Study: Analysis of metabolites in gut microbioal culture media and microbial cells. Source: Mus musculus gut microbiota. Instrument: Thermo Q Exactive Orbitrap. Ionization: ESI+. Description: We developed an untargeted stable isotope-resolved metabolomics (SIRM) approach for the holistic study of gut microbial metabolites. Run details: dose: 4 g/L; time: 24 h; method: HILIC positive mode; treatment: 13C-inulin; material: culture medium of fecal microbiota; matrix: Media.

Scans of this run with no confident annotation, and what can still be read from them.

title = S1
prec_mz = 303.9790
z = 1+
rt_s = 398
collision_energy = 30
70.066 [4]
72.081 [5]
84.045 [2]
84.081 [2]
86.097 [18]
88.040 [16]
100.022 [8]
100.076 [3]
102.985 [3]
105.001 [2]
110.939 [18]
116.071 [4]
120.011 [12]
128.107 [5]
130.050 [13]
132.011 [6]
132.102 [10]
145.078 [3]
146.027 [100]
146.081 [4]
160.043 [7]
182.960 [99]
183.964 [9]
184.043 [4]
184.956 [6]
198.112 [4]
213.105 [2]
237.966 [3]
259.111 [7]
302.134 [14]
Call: Fragments with one fitting formula: 88.040 C3H6NO2+, 86.097 C5H12N+. Possible markers: 86.097 (leucine or isoleucine immonium). Formula: undetermined. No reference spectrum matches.

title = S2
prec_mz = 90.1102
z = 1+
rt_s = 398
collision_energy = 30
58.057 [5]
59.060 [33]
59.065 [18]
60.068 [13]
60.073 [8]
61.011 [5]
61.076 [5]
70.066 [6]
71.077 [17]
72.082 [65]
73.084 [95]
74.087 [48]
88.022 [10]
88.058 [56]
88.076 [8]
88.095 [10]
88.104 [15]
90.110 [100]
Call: Ion formula probably C4H13N2+. The selected precursor is its M+1 isotope peak.

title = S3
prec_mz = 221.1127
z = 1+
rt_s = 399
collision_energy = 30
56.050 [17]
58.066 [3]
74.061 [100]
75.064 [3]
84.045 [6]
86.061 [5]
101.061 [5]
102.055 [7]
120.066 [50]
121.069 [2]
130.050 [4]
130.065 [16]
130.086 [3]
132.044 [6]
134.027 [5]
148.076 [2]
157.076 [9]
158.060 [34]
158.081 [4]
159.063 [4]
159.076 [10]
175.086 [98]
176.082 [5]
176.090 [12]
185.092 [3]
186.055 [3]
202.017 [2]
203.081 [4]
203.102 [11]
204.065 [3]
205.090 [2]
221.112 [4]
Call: Tentatively threonyl-threonine, CC(O)C(N)C(=O)NC(C(=O)O)C(C)O or a related isomer (C8H16N2O5, [M+H]+). Likely class: Carboxylic acids and derivatives. Estimated probability 0.69.
Fragment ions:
- m/z 56.050 C3H6N+
- m/z 74.061 C3H8NO+
- m/z 84.045 C4H6NO+
- m/z 86.061 C4H8NO+
- m/z 102.055 C4H8NO2+
- m/z 120.066 C4H10NO3+
- m/z 132.044 C8H6NO+ (H11NO4 lost)
- m/z 159.076 C6H11N2O3+ (C2H6O2 lost)
- m/z 203.102 C8H15N2O4+ (H2O lost)
- m/z 221.112 C8H17N2O5+ (precursor)
Candidates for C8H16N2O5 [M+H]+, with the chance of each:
- 0.69 threonyl-threonine, CC(O)C(N)C(=O)NC(C(=O)O)C(C)O
- 0.31 other

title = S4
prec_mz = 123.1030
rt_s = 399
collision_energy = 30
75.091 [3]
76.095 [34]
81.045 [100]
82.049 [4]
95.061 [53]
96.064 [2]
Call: Formula: undetermined. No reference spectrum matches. The spectrum may be mixed.

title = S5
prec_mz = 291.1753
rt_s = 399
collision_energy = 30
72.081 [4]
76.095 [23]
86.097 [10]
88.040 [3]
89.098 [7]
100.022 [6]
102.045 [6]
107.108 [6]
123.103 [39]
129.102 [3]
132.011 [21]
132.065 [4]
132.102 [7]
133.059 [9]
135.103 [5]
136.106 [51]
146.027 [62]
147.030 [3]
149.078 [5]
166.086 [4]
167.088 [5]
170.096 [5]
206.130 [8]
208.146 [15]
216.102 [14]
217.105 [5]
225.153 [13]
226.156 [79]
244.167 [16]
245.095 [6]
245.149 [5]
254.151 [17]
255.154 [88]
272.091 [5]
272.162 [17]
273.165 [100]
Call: Losses from the precursor: H2O to 273.165, 2 H2O to 255.154. Fragments with one fitting formula: 132.102 C6H14NO2+, 86.097 C5H12N+. Formula: undetermined. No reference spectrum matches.

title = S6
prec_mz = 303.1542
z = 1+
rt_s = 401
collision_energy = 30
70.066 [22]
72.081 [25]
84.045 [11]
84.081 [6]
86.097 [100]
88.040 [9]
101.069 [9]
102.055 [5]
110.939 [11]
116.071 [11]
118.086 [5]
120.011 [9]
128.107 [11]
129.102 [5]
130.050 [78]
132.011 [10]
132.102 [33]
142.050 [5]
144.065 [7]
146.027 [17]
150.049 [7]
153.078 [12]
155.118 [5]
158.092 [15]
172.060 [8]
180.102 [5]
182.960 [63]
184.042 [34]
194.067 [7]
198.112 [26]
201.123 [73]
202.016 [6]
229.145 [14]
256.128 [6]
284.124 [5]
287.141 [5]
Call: Ion formula probably C13H23N2O6+. Estimated probability 0.88.
Fragment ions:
- m/z 70.066 C4H8N+
- m/z 72.081 C4H10N+
- m/z 84.045 C4H6NO+
- m/z 84.081 C5H10N+
- m/z 86.097 C5H12N+
- m/z 88.040 C3H6NO2+
- m/z 102.055 C4H8NO2+
- m/z 116.071 C5H10NO2+
- m/z 118.086 C5H12NO2+
- m/z 128.107 C7H14NO+
- m/z 129.102 C6H13N2O+
- m/z 130.050 C5H8NO3+
- m/z 132.102 C6H14NO2+
- m/z 142.050 C6H8NO3+
- m/z 144.065 C6H10NO3+
- m/z 153.078 C8H11NO2+•
- m/z 155.118 C8H15N2O+
- m/z 172.060 C7H10NO4+
- m/z 180.102 C10H14NO2+
- m/z 194.067 C6H12NO6+
- m/z 198.112 C10H16NO3+
- m/z 201.123 C9H17N2O3+
Candidates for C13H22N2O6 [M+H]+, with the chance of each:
- 0.07 CC(=O)NC(CCC(=O)NC(CC(C)C)C(=O)O)C(=O)O (in silico)
- 0.04 CC(=O)NC(CC(C)C)C(=O)NC(CCC(=O)O)C(=O)O (in silico)
- 0.03 CC(=O)NC(CCC(=O)O)C(=O)NC(CC(C)C)C(=O)O (in silico)
- 0.86 other

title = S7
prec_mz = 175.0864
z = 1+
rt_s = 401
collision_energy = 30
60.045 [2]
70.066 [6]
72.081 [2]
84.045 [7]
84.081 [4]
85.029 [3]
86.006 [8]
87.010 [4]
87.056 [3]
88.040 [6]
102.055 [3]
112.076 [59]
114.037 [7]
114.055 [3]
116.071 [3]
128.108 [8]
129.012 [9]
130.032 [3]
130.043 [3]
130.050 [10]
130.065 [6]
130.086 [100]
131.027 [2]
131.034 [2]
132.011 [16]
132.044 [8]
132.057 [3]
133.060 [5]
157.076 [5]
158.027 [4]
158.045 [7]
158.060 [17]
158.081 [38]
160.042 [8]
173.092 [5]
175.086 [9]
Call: Losses from the precursor: NH3 to 158.060. Fragments with one fitting formula: 157.076 C10H9N2+, 130.065 C9H8N+, 84.045 C4H6NO+, 70.066 C4H8N+. Formula: undetermined. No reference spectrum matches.

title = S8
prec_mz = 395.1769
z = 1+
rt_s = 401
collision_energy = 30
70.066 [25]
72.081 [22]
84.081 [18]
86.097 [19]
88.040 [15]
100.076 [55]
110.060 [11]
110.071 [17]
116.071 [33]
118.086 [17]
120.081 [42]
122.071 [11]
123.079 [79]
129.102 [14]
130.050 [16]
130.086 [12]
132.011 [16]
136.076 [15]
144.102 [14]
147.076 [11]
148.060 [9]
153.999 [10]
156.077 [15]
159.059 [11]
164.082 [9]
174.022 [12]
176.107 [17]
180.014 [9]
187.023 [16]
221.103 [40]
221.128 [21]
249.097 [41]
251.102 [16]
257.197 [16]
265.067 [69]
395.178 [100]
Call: Fragments with one fitting formula: 156.077 C6H10N3O2+, 147.076 C5H11N2O3+, 144.102 C7H14NO2+, 136.076 C8H10NO+, 130.086 C6H12NO2+, 130.050 C5H8NO3+, 129.102 C6H13N2O+, 122.071 C6H8N3+, 120.081 C8H10N+, 118.086 C5H12NO2+, 116.071 C5H10NO2+, 110.071 C5H8N3+, 110.060 C6H8NO+, 100.076 C5H10NO+, 88.040 C3H6NO2+, 86.097 C5H12N+, 84.081 C5H10N+, 72.081 C4H10N+, 70.066 C4H8N+. Possible markers: 136.076 (tyrosine immonium), 120.081 (phenylalanine immonium), 110.071 (histidine immonium). Formula: undetermined. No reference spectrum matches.

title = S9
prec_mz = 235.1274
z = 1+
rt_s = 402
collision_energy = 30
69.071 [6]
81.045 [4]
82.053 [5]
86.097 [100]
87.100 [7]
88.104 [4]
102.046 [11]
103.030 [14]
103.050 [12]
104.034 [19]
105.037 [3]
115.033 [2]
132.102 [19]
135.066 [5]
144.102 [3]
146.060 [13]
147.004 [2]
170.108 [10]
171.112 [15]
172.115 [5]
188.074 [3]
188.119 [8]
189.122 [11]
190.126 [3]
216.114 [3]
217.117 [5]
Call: Ion formula probably C9H19N2O5+. Another ion of the same compound would help confirm this. Estimated probability 0.73.
Fragment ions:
- m/z 69.071 C5H9+
- m/z 86.097 C5H12N+
- m/z 102.046 C8H6+•
- m/z 103.050 C3H7N2O2+
- m/z 104.034 C3H6NO3+
- m/z 132.102 C6H14NO2+
- m/z 146.060 C9H8NO+ (H11NO4 lost)

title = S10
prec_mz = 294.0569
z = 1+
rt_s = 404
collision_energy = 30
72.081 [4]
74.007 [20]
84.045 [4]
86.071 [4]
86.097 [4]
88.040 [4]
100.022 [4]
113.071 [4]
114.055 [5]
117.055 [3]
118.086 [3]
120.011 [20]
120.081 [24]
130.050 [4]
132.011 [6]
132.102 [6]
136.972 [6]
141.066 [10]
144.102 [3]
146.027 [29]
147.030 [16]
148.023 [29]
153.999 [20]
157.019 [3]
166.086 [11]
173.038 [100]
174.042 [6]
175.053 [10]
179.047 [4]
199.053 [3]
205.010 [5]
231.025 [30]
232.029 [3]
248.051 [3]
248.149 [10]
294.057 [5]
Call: Ranked ion formulas (unconfirmed): C9H16N3O4S2+ (82% of fragment height). The first would be C9H15N3O4S2 as [M+H]+. Under C9H16N3O4S2+: main product ions: 231.025 C8H11N2O2S2+, 205.010 C6H9N2O2S2+, 175.053 C6H11N2O2S+, 173.038 C6H9N2O2S+, 153.999 C3H8NO2S2+, 148.023 C8H6NS+, 147.030 C6H11S2+, 146.027 C5H8NO2S+, 141.066 C6H9N2O2+, 136.972 C3H5O2S2+, 132.102 C6H14NO2+, 132.011 C4H6NO2S+, 120.081 C8H10N+, 120.011 C3H6NO2S+, 114.055 C5H8NO2+, 86.097 C5H12N+, 86.071 C3H8N3+, 74.007 C2H4NS+, 72.081 C4H10N+. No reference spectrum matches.

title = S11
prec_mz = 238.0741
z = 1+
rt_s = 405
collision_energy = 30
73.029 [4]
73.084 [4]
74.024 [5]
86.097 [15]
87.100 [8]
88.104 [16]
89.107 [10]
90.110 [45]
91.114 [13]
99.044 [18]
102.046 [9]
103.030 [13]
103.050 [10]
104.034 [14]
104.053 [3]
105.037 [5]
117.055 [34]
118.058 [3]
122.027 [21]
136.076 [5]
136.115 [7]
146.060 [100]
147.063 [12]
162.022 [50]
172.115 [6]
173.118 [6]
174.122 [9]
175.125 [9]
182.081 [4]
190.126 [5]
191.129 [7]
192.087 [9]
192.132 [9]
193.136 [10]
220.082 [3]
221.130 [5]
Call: Fragments with one fitting formula: 136.076 C8H10NO+, 117.055 C5H9O3+, 104.034 C3H6NO3+, 99.044 C5H7O2+, 86.097 C5H12N+. Possible markers: 86.097 (leucine or isoleucine immonium). Formula: undetermined. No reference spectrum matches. The spectrum may be mixed.

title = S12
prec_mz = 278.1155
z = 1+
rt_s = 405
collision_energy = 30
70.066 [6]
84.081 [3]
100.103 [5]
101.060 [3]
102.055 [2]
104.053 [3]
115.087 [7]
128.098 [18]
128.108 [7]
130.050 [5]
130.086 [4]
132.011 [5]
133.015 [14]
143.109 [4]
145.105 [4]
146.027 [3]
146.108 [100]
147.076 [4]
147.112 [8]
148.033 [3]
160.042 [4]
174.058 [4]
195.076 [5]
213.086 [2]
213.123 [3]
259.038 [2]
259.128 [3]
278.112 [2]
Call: Ion formula probably C10H20N3O4S+. Another ion of the same compound would help confirm this. Some main peaks are unassigned, so the spectrum may be mixed.

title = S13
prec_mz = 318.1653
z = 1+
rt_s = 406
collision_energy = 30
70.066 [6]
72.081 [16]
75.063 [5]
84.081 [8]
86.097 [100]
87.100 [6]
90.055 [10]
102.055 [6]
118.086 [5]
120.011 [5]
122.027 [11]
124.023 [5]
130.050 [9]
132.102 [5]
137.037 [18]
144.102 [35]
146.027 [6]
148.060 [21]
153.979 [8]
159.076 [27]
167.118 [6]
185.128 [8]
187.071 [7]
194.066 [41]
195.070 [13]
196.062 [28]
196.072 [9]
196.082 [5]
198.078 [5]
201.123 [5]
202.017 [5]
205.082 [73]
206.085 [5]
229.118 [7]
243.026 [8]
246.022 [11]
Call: Ion formula probably C13H24N3O6+. Estimated probability 0.83.
Fragment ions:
- m/z 70.066 C4H8N+
- m/z 72.081 C4H10N+
- m/z 84.081 C5H10N+
- m/z 86.097 C5H12N+
- m/z 90.055 C3H8NO2+
- m/z 102.055 C4H8NO2+
- m/z 118.086 C5H12NO2+
- m/z 130.050 C5H8NO3+
- m/z 132.102 C6H14NO2+
- m/z 144.102 C7H14NO2+
- m/z 148.060 C5H10NO4+
- m/z 159.076 C6H11N2O3+
- m/z 167.118 C9H15N2O+
- m/z 185.128 C9H17N2O2+
- m/z 187.071 C7H11N2O4+
- m/z 194.066 C6H12NO6+
- m/z 196.082 C6H14NO6+
- m/z 201.123 C9H17N2O3+
- m/z 205.082 C7H13N2O5+
- m/z 229.118 C10H17N2O4+ (C3H7NO2 lost)
Candidates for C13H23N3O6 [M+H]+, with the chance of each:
- 0.18 Leu-Asp-Ala, CC(C)CC(N)C(=O)NC(CC(=O)O)C(=O)NC(C)C(=O)O
- 0.10 Leu-Ala-Asp, CC(C)CC(N)C(=O)NC(C)C(=O)NC(CC(=O)O)C(=O)O
- 0.09 Leu-Gly-Glu, CC(C)CC(N)C(=O)NCC(=O)NC(CCC(=O)O)C(=O)O
- 0.08 Ile-Asp-Ala, CCC(C)C(N)C(=O)NC(CC(=O)O)C(=O)NC(C)C(=O)O
- 0.06 Leu-Glu-Gly, CC(C)CC(N)C(=O)NC(CCC(=O)O)C(=O)NCC(=O)O
- 0.49 other

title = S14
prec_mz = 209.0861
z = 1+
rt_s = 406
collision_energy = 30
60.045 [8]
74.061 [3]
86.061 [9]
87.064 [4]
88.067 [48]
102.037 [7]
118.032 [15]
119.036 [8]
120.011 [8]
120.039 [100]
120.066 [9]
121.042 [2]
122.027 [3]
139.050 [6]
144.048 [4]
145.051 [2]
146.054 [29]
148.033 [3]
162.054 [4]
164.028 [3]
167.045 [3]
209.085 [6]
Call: Fragments with one fitting formula: 119.036 C5H3N4+. Formula: undetermined. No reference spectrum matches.

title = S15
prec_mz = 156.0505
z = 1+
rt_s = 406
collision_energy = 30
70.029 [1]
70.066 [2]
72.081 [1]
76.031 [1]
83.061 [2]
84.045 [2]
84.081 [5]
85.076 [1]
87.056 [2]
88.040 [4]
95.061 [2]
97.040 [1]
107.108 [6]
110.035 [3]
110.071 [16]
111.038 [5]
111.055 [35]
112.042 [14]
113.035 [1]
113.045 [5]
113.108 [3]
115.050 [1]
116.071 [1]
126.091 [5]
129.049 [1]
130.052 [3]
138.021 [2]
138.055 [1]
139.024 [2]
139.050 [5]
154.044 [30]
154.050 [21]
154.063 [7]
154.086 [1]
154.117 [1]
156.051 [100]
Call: Fragments with one fitting formula: 110.035 C4H4N3O+, 88.040 C3H6NO2+, 87.056 C3H7N2O+. Formula: undetermined. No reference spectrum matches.

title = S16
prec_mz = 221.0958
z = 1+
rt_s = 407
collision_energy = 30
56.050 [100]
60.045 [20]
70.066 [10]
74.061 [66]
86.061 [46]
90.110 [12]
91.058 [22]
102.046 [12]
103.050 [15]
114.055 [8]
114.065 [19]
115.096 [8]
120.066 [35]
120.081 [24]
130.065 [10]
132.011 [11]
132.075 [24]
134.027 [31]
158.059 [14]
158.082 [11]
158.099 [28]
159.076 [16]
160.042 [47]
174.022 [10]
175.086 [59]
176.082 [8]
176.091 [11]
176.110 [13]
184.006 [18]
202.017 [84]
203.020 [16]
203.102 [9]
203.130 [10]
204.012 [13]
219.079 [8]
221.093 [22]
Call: Fragments with one fitting formula: 159.076 C6H11N2O3+, 158.082 C7H12NO3+, 120.066 C4H10NO3+, 114.055 C5H8NO2+, 86.061 C4H8NO+, 74.061 C3H8NO+, 70.066 C4H8N+. Formula: undetermined. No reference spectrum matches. The spectrum may be mixed.
